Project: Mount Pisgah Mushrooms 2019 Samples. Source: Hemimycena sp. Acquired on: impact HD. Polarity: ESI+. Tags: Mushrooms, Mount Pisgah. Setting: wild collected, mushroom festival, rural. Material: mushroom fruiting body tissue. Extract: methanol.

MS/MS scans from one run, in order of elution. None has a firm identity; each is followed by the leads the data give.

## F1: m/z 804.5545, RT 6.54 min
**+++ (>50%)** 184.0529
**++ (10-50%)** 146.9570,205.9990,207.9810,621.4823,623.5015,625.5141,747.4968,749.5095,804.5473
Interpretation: Best ion formula, uncertain: C44H80NNaO8P+. A better scan would help confirm this.

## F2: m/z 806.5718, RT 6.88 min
**+++ (>50%)** 146.9578,623.5005,747.4938 [C43H72O8P+],806.5705 [C46H81NO8P+ (precursor)]
**++ (10-50%)** 184.0529,601.5187 [C39H69O4+],624.5063,625.5138,748.4996,749.5109 [C43H74O8P+]
Interpretation: Best ion formula, uncertain: C46H81NO8P+.

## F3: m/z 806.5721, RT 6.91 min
**+++ (>50%)** 146.9579,623.5012,747.4954 [C43H72O8P+],806.5730 [C46H81NO8P+ (precursor)]
**++ (10-50%)** 184.0522,207.9805,601.5183 [C39H69O4+],602.5227,624.5031,748.4990
Interpretation: Best ion formula, uncertain: C46H81NO8P+.
